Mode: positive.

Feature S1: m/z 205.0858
	mz=149.0230 int=10000 "C8H5O3+ (C4H8 lost)"
	mz=163.9685 int=2220
	mz=121.0276 int=1472 "C7H5O2+ (C5H8O lost)"
	mz=169.9662 int=1216
	mz=93.0706 int=1015 "C7H9+ (C5H4O3 lost)"
	mz=127.9560 int=801
	mz=65.0399 int=572
	mz=119.9775 int=540
	mz=121.1049 int=523
	mz=186.9970 int=379
Assignment: Likely Monobutyl phthalate, CCCCOC(=O)c1ccccc1C(=O)O or a close isomer (C12H14O4, [M+H-H2O]+). Likely class: Benzene and substituted derivatives. Confidence 0.81. Observed at 11.1 min.
Ranked candidates for C12H14O4 [M+H-H2O]+: Monobutyl phthalate, CCCCOC(=O)c1ccccc1C(=O)O, p=39%; something else, p=61%

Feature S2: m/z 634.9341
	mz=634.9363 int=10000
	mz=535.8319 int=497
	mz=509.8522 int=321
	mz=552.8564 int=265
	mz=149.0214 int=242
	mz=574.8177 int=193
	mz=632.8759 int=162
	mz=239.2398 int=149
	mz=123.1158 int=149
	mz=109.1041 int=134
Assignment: Likely inorganic or metal-containing ion. A better scan would help confirm this. Confidence 0.69. Observed at 11.1 min.

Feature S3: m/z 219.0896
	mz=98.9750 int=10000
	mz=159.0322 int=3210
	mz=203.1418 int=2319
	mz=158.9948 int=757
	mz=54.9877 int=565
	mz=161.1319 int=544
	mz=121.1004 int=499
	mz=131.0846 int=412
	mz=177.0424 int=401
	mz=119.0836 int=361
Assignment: Tentative formulas, best first: C8H16N2O3P+ (score 0.19, explains 49%). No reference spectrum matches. Observed at 11.2 min.

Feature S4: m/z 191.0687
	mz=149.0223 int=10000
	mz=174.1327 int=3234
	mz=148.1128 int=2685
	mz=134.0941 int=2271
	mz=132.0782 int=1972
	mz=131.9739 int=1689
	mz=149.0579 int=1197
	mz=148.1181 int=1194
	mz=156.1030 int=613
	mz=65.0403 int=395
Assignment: Best ion formula, uncertain: C9H12NaO3+. Observed at 11.4 min.

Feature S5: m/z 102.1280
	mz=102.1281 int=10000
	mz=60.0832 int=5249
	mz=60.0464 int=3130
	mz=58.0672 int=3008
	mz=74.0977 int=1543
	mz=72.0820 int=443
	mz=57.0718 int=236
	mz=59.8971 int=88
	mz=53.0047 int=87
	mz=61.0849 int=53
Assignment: Best ion formula, uncertain: C6H16N+. Observed at 11.6 min.

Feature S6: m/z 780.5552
	mz=780.5535 int=10000 "C42H80NNaO8P+ precursor"
	mz=721.4793 int=1296 "C39H71NaO8P+ (C3H9N lost)"
	mz=597.4850 int=1030
	mz=575.5057 int=287
	mz=184.0726 int=212
	mz=146.9805 int=177 "C2H5NaO4P+"
	mz=778.0305 int=103
	mz=745.6243 int=79
	mz=744.4633 int=76
	mz=720.9595 int=59
Assignment: Best ion formula, uncertain: C42H80NNaO8P+. A better scan would help confirm this. Confidence 0.61. Observed at 11.7 min.

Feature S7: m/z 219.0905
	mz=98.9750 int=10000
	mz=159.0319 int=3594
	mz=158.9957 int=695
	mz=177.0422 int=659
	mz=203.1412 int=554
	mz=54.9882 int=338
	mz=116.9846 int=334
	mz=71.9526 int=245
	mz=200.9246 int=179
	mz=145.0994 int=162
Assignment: Likely metal adduct ion. Confidence 0.71. Observed at 11.8 min.

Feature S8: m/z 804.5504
	mz=804.5536 int=10000 "C44H80NNaO8P+ precursor"
	mz=621.4850 int=1443
	mz=745.4771 int=1273 "C41H71NaO8P+ (C3H9N lost)"
	mz=744.4630 int=581
	mz=414.2690 int=524
	mz=413.2672 int=490
	mz=744.6187 int=132
	mz=599.5071 int=98
	mz=786.6655 int=90
	mz=184.0720 int=87
Assignment: The ion is C44H80NNaO8P+. Likely class: Glycerophospholipids. Confidence 0.99. Observed at 12.5 min.

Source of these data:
Run type: pooled QC
Title: Metabolomics Workbench ST000686 - GNPS - Lipodomics and Gestational bisphenol A (BPA) exposure
Accession: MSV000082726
